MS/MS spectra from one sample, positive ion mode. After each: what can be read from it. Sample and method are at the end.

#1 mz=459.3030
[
95.049 / 6
147.117 / 4 C11H15+
235.052 / 92 C12H12O3P+
291.115 / 91 C16H20O3P+
347.177 / 100 C20H28O3P+
403.240 / 16 C24H36O3P+ loss of C4H8
]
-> Likely formula C28H43O3P ([M+H]+, ion C28H44O3P+). Estimated probability 0.90. RT 8.5 min.
Chance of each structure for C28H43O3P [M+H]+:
  bis(2,4-ditert-butylphenyl) hydrogen phosphite, CC(C)(C)c1ccc(OP(O)Oc2ccc(C(C)(C)C)cc2C(C)(C)C)c(C(C)(C)C)c1, p=0.49
  bis(3,5-ditert-butylphenyl) hydrogen phosphite, CC(C)(C)c1cc(OP(O)Oc2cc(C(C)(C)C)cc(C(C)(C)C)c2)cc(C(C)(C)C)c1, p=0.03
  bis(3,4-ditert-butylphenyl) hydrogen phosphite, CC(C)(C)c1ccc(OP(O)Oc2ccc(C(C)(C)C)c(C(C)(C)C)c2)cc1C(C)(C)C, p=0.03
  other, p=0.45

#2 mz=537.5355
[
281.295 / 26 C18H37N2+
282.279 / 100 C18H36NO+
299.305 / 19 C18H39N2O+
537.537 / 12 C34H69N2O2+ precursor
]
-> Likely N-[2-(hexadecanoylamino)ethyl]hexadecanamide, CCCCCCCCCCCCCCCC(=O)NCCNC(=O)CCCCCCCCCCCCCCC or a close isomer (C34H68N2O2, [M+H]+). Likely class: Fatty Acyls. Estimated probability 0.73. RT 9.0 min.
Chance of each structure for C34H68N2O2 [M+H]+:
  N-[2-(hexadecanoylamino)ethyl]hexadecanamide, CCCCCCCCCCCCCCCC(=O)NCCNC(=O)CCCCCCCCCCCCCCC, p=0.73
  2-hexyl-N-[2-(2-hexyldecanoylamino)ethyl]decanamide, CCCCCCCCC(CCCCCC)C(=O)NCCNC(=O)C(CCCCCC)CCCCCCCC, p=0.04
  other, p=0.23

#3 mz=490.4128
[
79.054 / 14 C6H7+
81.070 / 17 C6H9+
83.086 / 21 C6H11+
85.101 / 17 C6H13+
95.086 / 21 C7H11+
97.101 / 37 C7H13+
107.085 / 15 C8H11+
109.101 / 15 C8H13+
125.096 / 30 C8H13O+
143.107 / 10 C8H15O2+
217.144 / 53 C11H21O4+
239.237 / 8 C16H31O+
313.274 / 100 C19H37O3+
455.372 / 52 C27H51O5+ loss of H2O + NH3
]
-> Best ion formula, uncertain: C27H56NO6+. RT 7.8 min.

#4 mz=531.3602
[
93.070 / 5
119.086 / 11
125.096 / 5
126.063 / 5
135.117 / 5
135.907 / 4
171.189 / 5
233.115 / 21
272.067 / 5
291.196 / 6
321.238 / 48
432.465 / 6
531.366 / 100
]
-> Fragments with one fitting formula: 135.117 C10H15+, 125.096 C8H13O+, 119.086 C9H11+, 93.070 C7H9+. No formula scored well. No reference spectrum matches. RT 7.4 min.

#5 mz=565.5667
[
281.295 / 23 C18H37N2+
282.279 / 100 C18H36NO+
299.306 / 7 C18H39N2O+
309.327 / 21 C20H41N2+
310.310 / 97 C20H40NO+
327.336 / 9 C20H43N2O+
565.561 / 6 C36H73N2O2+ precursor
]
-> Likely N-[2-(hexadecanoylamino)ethyl]octadecanamide, CCCCCCCCCCCCCCCCCC(=O)NCCNC(=O)CCCCCCCCCCCCCCC or a close isomer (C36H72N2O2, [M+H]+). Likely class: Fatty Acyls. Estimated probability 0.73. RT 8.8 min.
Chance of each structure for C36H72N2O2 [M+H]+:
  N-[2-(hexadecanoylamino)ethyl]octadecanamide, CCCCCCCCCCCCCCCCCC(=O)NCCNC(=O)CCCCCCCCCCCCCCC, p=0.73
  other, p=0.27

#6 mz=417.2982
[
83.086 / 15 C6H11+
85.101 / 13 C6H13+
149.023 / 100 C8H5O3+
417.298 / 7 C26H41O4+ precursor
]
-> Likely formula C26H40O4 ([M+H]+, ion C26H41O4+). Estimated probability 0.78. RT 7.4 min.
Chance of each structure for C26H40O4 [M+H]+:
  CCCCCC=CCCOC(=O)c1ccccc1C(=O)OCCCCCCCCC (in silico), p=0.13
  other, p=0.87

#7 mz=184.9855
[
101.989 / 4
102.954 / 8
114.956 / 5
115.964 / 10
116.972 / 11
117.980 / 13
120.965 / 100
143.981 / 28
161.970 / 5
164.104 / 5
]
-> Likely inorganic or metal-containing ion. Estimated probability 0.80. RT 8.7 min.

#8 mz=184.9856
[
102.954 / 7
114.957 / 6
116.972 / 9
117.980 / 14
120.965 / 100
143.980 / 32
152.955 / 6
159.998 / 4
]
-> Likely inorganic or metal-containing ion. Estimated probability 0.80. RT 9.0 min.

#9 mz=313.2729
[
81.070 / 17 C6H9+
83.086 / 11 C6H11+
85.101 / 24 C6H13+
89.060 / 4
95.086 / 25 C7H11+
97.101 / 4 C7H13+
109.101 / 15 C8H13+
123.117 / 7 C9H15+
164.845 / 2
188.092 / 3
201.162 / 3
243.045 / 3
257.248 / 10 C16H33O2+ loss of C3H4O
313.274 / 100 C19H37O3+ precursor
]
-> Probably MG 16:0, C19H38O4, as [M+H-H2O]+. Estimated probability 0.72. RT 7.8 min.

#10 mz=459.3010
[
235.052 / 62 C12H12O3P+
291.114 / 68 C16H20O3P+
347.177 / 100 C20H28O3P+
403.241 / 16 C24H36O3P+ loss of C4H8
]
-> Likely formula C28H43O3P ([M+H]+, ion C28H44O3P+). Likely class: Benzene and substituted derivatives. Estimated probability 0.90. RT 8.4 min.
Chance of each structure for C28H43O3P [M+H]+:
  bis(2,4-ditert-butylphenyl) hydrogen phosphite, CC(C)(C)c1ccc(OP(O)Oc2ccc(C(C)(C)C)cc2C(C)(C)C)c(C(C)(C)C)c1, p=0.49
  bis(3,5-ditert-butylphenyl) hydrogen phosphite, CC(C)(C)c1cc(OP(O)Oc2cc(C(C)(C)C)cc(C(C)(C)C)c2)cc(C(C)(C)C)c1, p=0.03
  bis(3,4-ditert-butylphenyl) hydrogen phosphite, CC(C)(C)c1ccc(OP(O)Oc2ccc(C(C)(C)C)c(C(C)(C)C)c2)cc1C(C)(C)C, p=0.03
  other, p=0.45

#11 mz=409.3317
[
81.070 / 5 C6H9+
85.101 / 7 C6H13+
93.070 / 18 C7H9+
95.049 / 41 C6H7O+
95.086 / 6 C7H11+
107.085 / 8 C8H11+
111.080 / 100 C7H11O+
135.080 / 29 C9H11O+
151.075 / 8 C9H11O2+
153.091 / 35 C9H13O2+
163.075 / 4 C10H11O2+
165.091 / 9 C10H13O2+
177.092 / 5 C11H13O2+
191.107 / 4 C12H15O2+
]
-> Likely formula C25H44O4 ([M+H]+, ion C25H45O4+). Estimated probability 0.73. RT 7.8 min.

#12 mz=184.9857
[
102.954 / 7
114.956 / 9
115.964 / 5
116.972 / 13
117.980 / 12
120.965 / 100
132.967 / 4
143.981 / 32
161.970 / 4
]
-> Likely inorganic or metal-containing ion. Estimated probability 0.80. RT 9.1 min.

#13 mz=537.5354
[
281.295 / 22 C18H37N2+
282.279 / 100 C18H36NO+
299.306 / 11 C18H39N2O+
]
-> Likely N-[2-(hexadecanoylamino)ethyl]hexadecanamide, CCCCCCCCCCCCCCCC(=O)NCCNC(=O)CCCCCCCCCCCCCCC or a close isomer (C34H68N2O2, [M+H]+). Likely class: Fatty Acyls. Estimated probability 0.73. RT 8.9 min.
Chance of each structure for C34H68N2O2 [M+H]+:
  N-[2-(hexadecanoylamino)ethyl]hexadecanamide, CCCCCCCCCCCCCCCC(=O)NCCNC(=O)CCCCCCCCCCCCCCC, p=0.73
  2-hexyl-N-[2-(2-hexyldecanoylamino)ethyl]decanamide, CCCCCCCCC(CCCCCC)C(=O)NCCNC(=O)C(CCCCCC)CCCCCCCC, p=0.04
  other, p=0.23

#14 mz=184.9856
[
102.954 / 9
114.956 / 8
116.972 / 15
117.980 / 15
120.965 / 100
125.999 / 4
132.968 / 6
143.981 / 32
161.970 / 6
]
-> Likely inorganic or metal-containing ion. Estimated probability 0.80. RT 8.8 min.

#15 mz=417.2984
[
83.086 / 22 C6H11+
85.101 / 13 C6H13+
149.023 / 100 C8H5O3+
167.034 / 6 C8H7O4+
417.298 / 56 C26H41O4+ precursor
]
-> Likely formula C26H40O4 ([M+H]+, ion C26H41O4+). Estimated probability 0.78. RT 7.3 min.
Chance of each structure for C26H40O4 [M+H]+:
  CCCCCC=CCCOC(=O)c1ccccc1C(=O)OCCCCCCCCC (in silico), p=0.13
  other, p=0.87

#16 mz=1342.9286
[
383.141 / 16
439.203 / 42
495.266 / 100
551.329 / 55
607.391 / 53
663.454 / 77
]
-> Best ion formula, uncertain: C84H130NO8P2+. This ion alone may not settle the call. Much of the strong signal is not assigned to this ion. RT 8.7 min.

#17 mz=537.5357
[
281.295 / 21 C18H37N2+
282.279 / 100 C18H36NO+
299.305 / 10 C18H39N2O+
]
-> Likely N-[2-(hexadecanoylamino)ethyl]hexadecanamide, CCCCCCCCCCCCCCCC(=O)NCCNC(=O)CCCCCCCCCCCCCCC or a close isomer (C34H68N2O2, [M+H]+). Estimated probability 0.72. RT 8.7 min.
Chance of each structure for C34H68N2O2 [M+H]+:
  N-[2-(hexadecanoylamino)ethyl]hexadecanamide, CCCCCCCCCCCCCCCC(=O)NCCNC(=O)CCCCCCCCCCCCCCC, p=0.72
  2-hexyl-N-[2-(2-hexyldecanoylamino)ethyl]decanamide, CCCCCCCCC(CCCCCC)C(=O)NCCNC(=O)C(CCCCCC)CCCCCCCC, p=0.04
  other, p=0.24

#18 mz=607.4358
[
81.070 / 11 C6H9+
93.070 / 7 C7H9+
95.086 / 15 C7H11+
105.070 / 9 C8H9+
107.085 / 13 C8H11+
109.101 / 10 C8H13+
119.086 / 11 C9H11+
121.101 / 6 C9H13+
147.117 / 7 C11H15+
175.148 / 6 C13H19+
417.316 / 7 C30H41O+
435.328 / 8
589.421 / 17
607.437 / 100 C39H59O5+ precursor
]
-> The ion is C39H59O5+. This scan alone may not settle the call. Estimated probability 0.96. RT 7.3 min.

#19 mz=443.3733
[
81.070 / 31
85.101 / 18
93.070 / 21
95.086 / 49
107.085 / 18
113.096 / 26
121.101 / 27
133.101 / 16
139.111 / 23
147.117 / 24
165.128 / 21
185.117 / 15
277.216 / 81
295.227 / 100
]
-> Tentative formulas, best first: C26H51O5+ 0.52. The first would be C26H50O5 as [M+H]+. If C26H51O5+: main product ions: 185.117 C10H17O3+, 165.128 C11H17O+, 147.117 C11H15+, 139.111 C9H15O+, 133.101 C10H13+, 121.101 C9H13+, 113.096 C7H13O+, 107.085 C8H11+, 95.086 C7H11+, 93.070 C7H9+, 85.101 C6H13+, 81.070 C6H9+. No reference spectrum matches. RT 7.5 min.

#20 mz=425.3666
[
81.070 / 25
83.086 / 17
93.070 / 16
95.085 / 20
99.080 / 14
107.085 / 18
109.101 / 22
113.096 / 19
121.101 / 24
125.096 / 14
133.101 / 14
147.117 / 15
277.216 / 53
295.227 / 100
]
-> Fragments with one fitting formula: 147.117 C11H15+, 133.101 C10H13+, 125.096 C8H13O+, 121.101 C9H13+, 113.096 C7H13O+, 109.101 C8H13+, 107.085 C8H11+, 99.080 C6H11O+, 95.085 C7H11+, 93.070 C7H9+, 83.086 C6H11+, 81.070 C6H9+. No formula scored well. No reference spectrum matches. RT 7.3 min.

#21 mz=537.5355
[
281.295 / 26 C18H37N2+
282.279 / 100 C18H36NO+
299.305 / 16 C18H39N2O+
537.534 / 5 C34H69N2O2+ precursor
]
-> Likely N-[2-(hexadecanoylamino)ethyl]hexadecanamide, CCCCCCCCCCCCCCCC(=O)NCCNC(=O)CCCCCCCCCCCCCCC or a close isomer (C34H68N2O2, [M+H]+). Likely class: Fatty Acyls. Estimated probability 0.72. RT 9.1 min.
Chance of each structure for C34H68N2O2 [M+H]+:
  N-[2-(hexadecanoylamino)ethyl]hexadecanamide, CCCCCCCCCCCCCCCC(=O)NCCNC(=O)CCCCCCCCCCCCCCC, p=0.72
  2-hexyl-N-[2-(2-hexyldecanoylamino)ethyl]decanamide, CCCCCCCCC(CCCCCC)C(=O)NCCNC(=O)C(CCCCCC)CCCCCCCC, p=0.04
  other, p=0.24

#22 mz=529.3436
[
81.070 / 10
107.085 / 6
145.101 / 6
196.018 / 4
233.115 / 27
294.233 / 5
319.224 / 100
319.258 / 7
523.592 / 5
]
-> Fragments with one fitting formula: 145.101 C11H13+, 107.085 C8H11+, 81.070 C6H9+. No formula scored well. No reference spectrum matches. RT 7.3 min.

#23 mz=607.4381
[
81.070 / 14 C6H9+
83.086 / 12 C6H11+
93.070 / 11 C7H9+
95.085 / 22 C7H11+
105.070 / 11 C8H9+
107.085 / 16 C8H11+
109.101 / 16 C8H13+
119.086 / 12 C9H11+
133.101 / 16 C10H13+
135.080 / 12 C9H11O+
147.117 / 12 C11H15+
435.325 / 11 C30H43O2+
589.419 / 23
607.438 / 100 C39H59O5+ precursor
]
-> Best ion formula, uncertain: C39H59O5+. This scan alone may not settle the call. Estimated probability 0.84. RT 7.3 min.

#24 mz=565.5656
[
281.296 / 20 C18H37N2+
282.279 / 100 C18H36NO+
299.306 / 7 C18H39N2O+
309.327 / 18 C20H41N2+
310.311 / 93 C20H40NO+
327.338 / 7 C20H43N2O+
565.570 / 7 C36H73N2O2+ precursor
]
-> Likely N-[2-(hexadecanoylamino)ethyl]octadecanamide, CCCCCCCCCCCCCCCCCC(=O)NCCNC(=O)CCCCCCCCCCCCCCC or a close isomer (C36H72N2O2, [M+H]+). Likely class: Fatty Acyls. Estimated probability 0.73. RT 8.6 min.
Chance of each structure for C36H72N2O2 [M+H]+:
  N-[2-(hexadecanoylamino)ethyl]octadecanamide, CCCCCCCCCCCCCCCCCC(=O)NCCNC(=O)CCCCCCCCCCCCCCC, p=0.73
  other, p=0.27

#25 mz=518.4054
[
81.070 / 14 C6H9+
83.086 / 22 C6H11+
85.101 / 10 C6H13+
95.085 / 18 C7H11+
97.101 / 37 C7H13+
107.086 / 12 C8H11+
125.096 / 45 C8H13O+
153.091 / 13 C9H13O2+
189.112 / 37 C9H17O4+
227.128 / 70 C12H19O4+
245.139 / 29 C12H21O5+
283.264 / 11
313.273 / 37 C19H37O3+
483.369 / 100 C28H51O6+ loss of H2O + NH3
]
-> Best ion formula, uncertain: C28H56NO7+. RT 7.8 min.

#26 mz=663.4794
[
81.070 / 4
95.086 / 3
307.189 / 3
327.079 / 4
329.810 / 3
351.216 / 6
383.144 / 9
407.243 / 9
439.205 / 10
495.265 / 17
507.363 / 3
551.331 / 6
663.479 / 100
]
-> Likely formula C37H68O8 ([M+Na]+, ion C37H68NaO8+). RT 8.2 min.

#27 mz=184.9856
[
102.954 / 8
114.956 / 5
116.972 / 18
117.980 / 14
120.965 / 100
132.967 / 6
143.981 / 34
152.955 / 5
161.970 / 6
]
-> Likely inorganic or metal-containing ion. Estimated probability 0.80. RT 8.9 min.

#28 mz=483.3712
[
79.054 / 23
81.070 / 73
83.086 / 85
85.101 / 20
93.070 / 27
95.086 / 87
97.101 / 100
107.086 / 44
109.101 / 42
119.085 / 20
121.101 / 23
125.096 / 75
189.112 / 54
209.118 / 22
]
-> Fragments with one fitting formula: 125.096 C8H13O+, 121.101 C9H13+, 119.085 C9H11+, 109.101 C8H13+, 107.086 C8H11+, 97.101 C7H13+, 95.086 C7H11+, 93.070 C7H9+, 85.101 C6H13+, 83.086 C6H11+, 81.070 C6H9+, 79.054 C6H7+. No formula scored well. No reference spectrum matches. RT 7.8 min.

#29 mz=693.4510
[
97.101 / 7 C7H13+
107.086 / 5 C8H11+
111.000 / 4
125.096 / 5 C8H13O+
211.094 / 15 C9H16NaO4+
221.751 / 4
227.127 / 5
335.874 / 4
505.351 / 14
693.456 / 100 C37H66NaO10+ precursor
]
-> Best ion formula, uncertain: C37H66NaO10+. RT 8.1 min.

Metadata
Species named by the depositors: Homo sapiens
Mass spectrometer: Q Exactive
Setting: house
Material: surface swab
Extract: ethanol
Dataset: Homechem LCMS data
Keywords: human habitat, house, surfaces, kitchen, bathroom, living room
